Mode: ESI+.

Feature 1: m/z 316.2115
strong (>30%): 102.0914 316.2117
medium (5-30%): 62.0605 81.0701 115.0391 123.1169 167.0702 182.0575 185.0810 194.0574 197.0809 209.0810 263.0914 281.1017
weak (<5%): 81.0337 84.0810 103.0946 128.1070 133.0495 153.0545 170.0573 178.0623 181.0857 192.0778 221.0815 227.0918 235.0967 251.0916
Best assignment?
Ion C16H30NO5+, likely [M+H]+ of C16H29NO5; structure open. Estimated probability 0.78. RT = 108 s.
Ranked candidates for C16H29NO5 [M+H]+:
- COC(=O)CCC(=O)OCCN1C(C)(C)CC(O)CC1(C)C (0.13)
- none of these (0.87)
Annotated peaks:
- 316.2117: C16H30NO5+ (precursor)
- 185.0810: C9H13O4+
- 167.0702: C9H11O3+
- 128.1070: C7H14NO+
- 123.1169: C9H15+
- 115.0391: C5H7O3+
- 102.0914: C5H12NO+
- 81.0701: C6H9+
- 81.0337: C5H5O+
- 62.0605: C2H8NO+

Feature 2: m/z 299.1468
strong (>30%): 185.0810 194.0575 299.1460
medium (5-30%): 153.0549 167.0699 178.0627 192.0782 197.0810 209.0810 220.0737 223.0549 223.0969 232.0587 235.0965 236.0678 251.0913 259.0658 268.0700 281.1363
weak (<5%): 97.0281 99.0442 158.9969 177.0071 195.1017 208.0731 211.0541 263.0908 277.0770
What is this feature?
The ion is C13H24NaO6+. This scan alone may not settle the call. RT = 108 s

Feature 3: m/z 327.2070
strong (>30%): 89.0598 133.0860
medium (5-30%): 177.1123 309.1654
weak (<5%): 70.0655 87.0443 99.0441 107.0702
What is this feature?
Best ion formula, uncertain: C20H27N2O2+. Another ion of the same compound would help confirm this. Estimated probability 0.80. RT = 108 s

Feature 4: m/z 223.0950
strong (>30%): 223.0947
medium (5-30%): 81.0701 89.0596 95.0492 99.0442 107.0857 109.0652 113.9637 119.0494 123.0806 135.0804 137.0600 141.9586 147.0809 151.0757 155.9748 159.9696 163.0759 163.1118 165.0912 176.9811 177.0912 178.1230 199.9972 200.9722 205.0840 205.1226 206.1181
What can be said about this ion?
Best ion formula, uncertain: C10H16NaO4+. Estimated probability 0.63. RT = 109 s.
Annotated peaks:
- 223.0947: C10H16NaO4+ (precursor)
- 205.0840: C10H14NaO3+ loss of H2O
- 165.0912: C10H13O2+ loss of H3NaO2
- 163.0759: C10H11O2+ loss of H5NaO2
- 151.0757: C9H11O2+ loss of CH5NaO2
- 147.0809: C10H11O+ loss of H5NaO3
- 137.0600: C8H9O2+ loss of C2H7NaO2
- 135.0804: C9H11O+ loss of CH5NaO3
- 119.0494: C8H7O+
- 109.0652: C7H9O+
- 107.0857: C8H11+
- 99.0442: C5H7O2+
- 95.0492: C6H7O+
- 89.0596: C4H9O2+
- 81.0701: C6H9+

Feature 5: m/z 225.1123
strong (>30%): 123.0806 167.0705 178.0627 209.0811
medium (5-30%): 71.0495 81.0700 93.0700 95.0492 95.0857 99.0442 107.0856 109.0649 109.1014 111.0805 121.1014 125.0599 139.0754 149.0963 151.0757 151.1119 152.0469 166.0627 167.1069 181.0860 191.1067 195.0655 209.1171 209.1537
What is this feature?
Best ion formula, uncertain: C12H17O4+. Estimated probability 0.76. RT = 110 s.
Annotated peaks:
- 209.0811: C11H13O4+ loss of CH4
- 195.0655: C10H11O4+ loss of C2H6
- 181.0860: C10H13O3+ loss of C2H4O
- 178.0627: C10H10O3+•
- 167.1069: C10H15O2+ loss of C2H2O2
- 167.0705: C9H11O3+ loss of C3H6O
- 166.0627: C9H10O3+•
- 151.1119: C10H15O+ loss of C2H2O3
- 151.0757: C9H11O2+ loss of C3H6O2
- 149.0963: C10H13O+ loss of C2H4O3
- 139.0754: C8H11O2+ loss of C4H6O2
- 125.0599: C7H9O2+
- 111.0805: C7H11O+
- 109.1014: C8H13+
- 109.0649: C7H9O+
- 107.0856: C8H11+
- 99.0442: C5H7O2+
- 95.0857: C7H11+
- 95.0492: C6H7O+
- 93.0700: C7H9+
- 81.0700: C6H9+
- 71.0495: C4H7O+

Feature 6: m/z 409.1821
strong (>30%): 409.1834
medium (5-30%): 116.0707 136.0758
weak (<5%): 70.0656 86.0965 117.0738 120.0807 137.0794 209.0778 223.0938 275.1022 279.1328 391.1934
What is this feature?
Ranked ion formulas (unconfirmed): C16H29N2O10+, score 0.64. If right, neutral C16H28N2O10, [M+H]+. If C16H29N2O10+: peaks explained: 136.0758 C8H10NO+, 116.0707 C5H10NO2+, 86.0965 C5H12N+, 70.0656 C4H8N+. RT = 111 s

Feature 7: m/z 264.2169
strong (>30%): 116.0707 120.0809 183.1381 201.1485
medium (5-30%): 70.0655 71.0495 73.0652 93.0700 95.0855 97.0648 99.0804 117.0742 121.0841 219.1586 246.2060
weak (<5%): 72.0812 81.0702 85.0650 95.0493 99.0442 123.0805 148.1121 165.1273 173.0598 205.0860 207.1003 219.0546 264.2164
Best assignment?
Best ion formula, uncertain: C13H30NO4+. Estimated probability 0.71. RT = 112 s.
Annotated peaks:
- 264.2164: C13H30NO4+ (precursor)
- 246.2060: C13H28NO3+ loss of H2O
- 219.1586: C11H23O4+ loss of C2H7N
- 201.1485: C11H21O3+ loss of C2H9NO
- 183.1381: C11H19O2+ loss of C2H11NO2
- 99.0804: C6H11O+
- 97.0648: C6H9O+
- 95.0855: C7H11+
- 93.0700: C7H9+
- 81.0702: C6H9+
- 73.0652: C4H9O+
- 71.0495: C4H7O+

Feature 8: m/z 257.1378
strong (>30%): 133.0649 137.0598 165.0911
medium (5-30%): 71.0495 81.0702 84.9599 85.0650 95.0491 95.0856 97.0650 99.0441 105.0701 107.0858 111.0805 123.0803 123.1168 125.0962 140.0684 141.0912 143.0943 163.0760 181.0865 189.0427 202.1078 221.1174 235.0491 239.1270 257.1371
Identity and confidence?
Ion C13H21O5+, likely [M+H]+ of C13H20O5; structure open. Estimated probability 0.80. RT = 112 s.
Annotated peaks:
- 257.1371: C13H21O5+ (precursor)
- 239.1270: C13H19O4+ loss of H2O
- 221.1174: C13H17O3+ loss of 2 H2O
- 181.0865: C10H13O3+ loss of C3H8O2
- 165.0911: C10H13O2+ loss of C3H8O3
- 163.0760: C10H11O2+ loss of C3H10O3
- 141.0912: C8H13O2+
- 137.0598: C8H9O2+
- 133.0649: C9H9O+
- 123.1168: C9H15+
- 111.0805: C7H11O+
- 107.0858: C8H11+
- 105.0701: C8H9+
- 99.0441: C5H7O2+
- 97.0650: C6H9O+
- 95.0856: C7H11+
- 95.0491: C6H7O+
- 85.0650: C5H9O+
- 81.0702: C6H9+
- 71.0495: C4H7O+

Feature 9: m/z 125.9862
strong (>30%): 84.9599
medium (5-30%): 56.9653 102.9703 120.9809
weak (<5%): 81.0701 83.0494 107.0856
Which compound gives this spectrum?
Reads as calcium adduct ion (CaC3H4NO2+). Estimated probability 0.65. RT = 113 s

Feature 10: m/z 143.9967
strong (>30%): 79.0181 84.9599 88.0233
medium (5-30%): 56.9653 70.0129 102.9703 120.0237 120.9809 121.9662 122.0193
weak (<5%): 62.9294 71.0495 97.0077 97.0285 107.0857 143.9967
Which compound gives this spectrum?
Likely inorganic or metal-containing ion. This scan alone may not settle the call. Estimated probability 0.78. RT = 113 s

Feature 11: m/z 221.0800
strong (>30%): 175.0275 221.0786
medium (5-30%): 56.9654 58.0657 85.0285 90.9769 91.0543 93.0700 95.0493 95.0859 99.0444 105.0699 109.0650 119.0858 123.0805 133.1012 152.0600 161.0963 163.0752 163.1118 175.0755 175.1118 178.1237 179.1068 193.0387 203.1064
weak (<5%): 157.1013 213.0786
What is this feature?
Losses from the precursor: CH2O2 to 175.0755. By mass alone: 119.0858 C9H11+, 109.0650 C7H9O+, 105.0699 C8H9+, 99.0444 C5H7O2+, 95.0859 C7H11+, 95.0493 C6H7O+, 93.0700 C7H9+, 91.0543 C7H7+, 85.0285 C4H5O2+, 58.0657 C3H8N+. Commonly read as 91.0543 (benzyl or tropylium), though other structures fit. RT = 113 s

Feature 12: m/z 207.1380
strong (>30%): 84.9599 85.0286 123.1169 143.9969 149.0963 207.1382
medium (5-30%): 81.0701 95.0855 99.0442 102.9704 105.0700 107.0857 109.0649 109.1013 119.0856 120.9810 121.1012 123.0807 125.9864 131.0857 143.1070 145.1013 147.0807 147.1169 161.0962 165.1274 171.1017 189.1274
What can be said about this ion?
Ion C13H19O2+, likely [M+H]+ of C13H18O2; structure open. Estimated probability 0.87. RT = 114 s.
Annotated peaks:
- 207.1382: C13H19O2+ (precursor)
- 189.1274: C13H17O+ loss of H2O
- 165.1274: C11H17O+ loss of C2H2O
- 161.0962: C11H13O+ loss of C2H6O
- 149.0963: C10H13O+ loss of C3H6O
- 147.1169: C11H15+ loss of C2H4O2
- 147.0807: C10H11O+ loss of C3H8O
- 145.1013: C11H13+ loss of C2H6O2
- 143.1070: C8H15O2+ loss of C5H4
- 131.0857: C10H11+ loss of C3H8O2
- 123.1169: C9H15+ loss of C4H4O2
- 119.0856: C9H11+ loss of C4H8O2
- 109.1013: C8H13+ loss of C5H6O2
- 109.0649: C7H9O+ loss of C6H10O
- 107.0857: C8H11+
- 105.0700: C8H9+
- 99.0442: C5H7O2+
- 95.0855: C7H11+
- 85.0286: C4H5O2+
- 81.0701: C6H9+

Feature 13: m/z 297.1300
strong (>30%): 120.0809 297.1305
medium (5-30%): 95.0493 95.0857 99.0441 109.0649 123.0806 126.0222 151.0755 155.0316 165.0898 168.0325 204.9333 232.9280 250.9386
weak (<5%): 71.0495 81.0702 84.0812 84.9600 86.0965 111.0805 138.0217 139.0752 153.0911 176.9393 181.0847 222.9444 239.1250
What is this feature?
By mass alone: 111.0805 C7H11O+, 109.0649 C7H9O+, 99.0441 C5H7O2+, 95.0857 C7H11+, 95.0493 C6H7O+, 86.0965 C5H12N+, 84.0812 C5H10N+, 81.0702 C6H9+, 71.0495 C4H7O+. RT = 114 s

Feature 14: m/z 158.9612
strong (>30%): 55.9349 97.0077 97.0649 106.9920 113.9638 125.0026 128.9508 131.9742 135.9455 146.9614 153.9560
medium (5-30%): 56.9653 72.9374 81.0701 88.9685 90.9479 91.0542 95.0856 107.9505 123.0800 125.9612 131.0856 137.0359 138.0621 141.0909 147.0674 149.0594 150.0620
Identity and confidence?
Reads as iron adduct ion (FeC3H5NO3+). Estimated probability 0.97. RT = 114 s

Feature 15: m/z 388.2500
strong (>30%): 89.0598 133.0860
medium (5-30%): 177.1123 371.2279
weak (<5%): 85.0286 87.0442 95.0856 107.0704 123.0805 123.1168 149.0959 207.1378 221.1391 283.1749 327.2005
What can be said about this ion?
By mass alone: 89.0598 C4H9O2+. Commonly read as 89.0598 (polyethylene glycol unit), though other structures fit. Ranked ion formulas (unconfirmed): C20H38NO4S+, score 0.13. RT = 114 s

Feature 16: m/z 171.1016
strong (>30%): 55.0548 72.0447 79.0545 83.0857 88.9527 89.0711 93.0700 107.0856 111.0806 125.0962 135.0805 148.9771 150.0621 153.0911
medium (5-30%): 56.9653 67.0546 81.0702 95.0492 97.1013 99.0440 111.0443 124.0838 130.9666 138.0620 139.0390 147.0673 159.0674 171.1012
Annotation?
Ion C9H15O3+, likely [M+H]+ of C9H14O3; structure open. Estimated probability 0.86. RT = 115 s.
Ranked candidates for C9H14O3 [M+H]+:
- 5-(4-oxopentyl)oxolan-2-one, CC(=O)CCCC1CCC(=O)O1 (0.17)
- 6-(3-oxobutyl)oxan-2-one, CC(=O)CCC1CCCC(=O)O1 (0.04)
- none of these (0.79)
Annotated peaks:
- 171.1012: C9H15O3+ (precursor)
- 153.0911: C9H13O2+ loss of H2O
- 135.0805: C9H11O+ loss of 2 H2O
- 111.0806: C7H11O+ loss of C2H4O2
- 111.0443: C6H7O2+ loss of C3H8O
- 107.0856: C8H11+ loss of CH2O2 + H2O
- 99.0440: C5H7O2+ loss of C4H8O
- 97.1013: C7H13+ loss of C2H2O3
- 95.0492: C6H7O+ loss of C3H8O2
- 93.0700: C7H9+ loss of C2H6O3
- 83.0857: C6H11+ loss of C3H4O3
- 81.0702: C6H9+ loss of C3H6O3
- 79.0545: C6H7+ loss of C3H8O3
- 67.0546: C5H7+
- 55.0548: C4H7+

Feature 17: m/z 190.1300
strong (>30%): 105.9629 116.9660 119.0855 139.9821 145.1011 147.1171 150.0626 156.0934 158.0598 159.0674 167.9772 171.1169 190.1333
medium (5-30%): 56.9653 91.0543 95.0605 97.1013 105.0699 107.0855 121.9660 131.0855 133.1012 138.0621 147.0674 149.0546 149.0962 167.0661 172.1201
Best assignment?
By mass alone: 107.0855 C8H11+, 97.1013 C7H13+, 95.0605 C5H7N2+. RT = 116 s

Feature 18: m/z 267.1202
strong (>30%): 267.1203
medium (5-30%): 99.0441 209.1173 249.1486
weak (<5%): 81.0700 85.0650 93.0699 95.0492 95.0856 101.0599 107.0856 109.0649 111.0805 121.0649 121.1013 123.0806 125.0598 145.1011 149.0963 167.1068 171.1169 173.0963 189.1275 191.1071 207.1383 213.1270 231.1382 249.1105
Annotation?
Ion C12H20NaO5+, likely [M+Na]+ of C12H20O5; structure open. Estimated probability 0.87. RT = 116 s.
Annotated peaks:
- 267.1203: C12H20NaO5+ (precursor)
- 249.1105: C12H18NaO4+ loss of H2O
- 209.1173: C12H17O3+ loss of H3NaO2
- 191.1071: C12H15O2+ loss of H5NaO3
- 173.0963: C12H13O+ loss of H7NaO4
- 167.1068: C10H15O2+
- 149.0963: C10H13O+
- 145.1011: C11H13+
- 125.0598: C7H9O2+
- 121.0649: C8H9O+
- 111.0805: C7H11O+
- 109.0649: C7H9O+
- 107.0856: C8H11+
- 101.0599: C5H9O2+
- 99.0441: C5H7O2+
- 95.0856: C7H11+
- 95.0492: C6H7O+
- 93.0699: C7H9+
- 85.0650: C5H9O+
- 81.0700: C6H9+

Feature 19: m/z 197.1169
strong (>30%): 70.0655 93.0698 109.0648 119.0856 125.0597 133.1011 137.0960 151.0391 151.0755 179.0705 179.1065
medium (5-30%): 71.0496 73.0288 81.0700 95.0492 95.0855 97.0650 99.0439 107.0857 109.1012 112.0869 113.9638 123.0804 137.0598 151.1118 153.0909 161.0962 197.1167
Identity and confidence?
Losses from the precursor: H2O to 179.1065, CH2O2 to 151.1118, C2H6O to 151.0755, C2H4O2 to 137.0960. By mass alone: 119.0856 C9H11+, 109.1012 C8H13+, 107.0857 C8H11+, 97.0650 C6H9O+, 95.0855 C7H11+, 93.0698 C7H9+, 81.0700 C6H9+, 73.0288 C3H5O2+, 71.0496 C4H7O+. RT = 117 s

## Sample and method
Sample origin: Homo sapiens
Mass spectrometer: Q Exactive
Method: C18 positive ESI, Q Exactive
Extract: ethanol-water (9:1)
Clinical group: healthy
Material: vagina
Project: Amerindians UrbanizationGradient
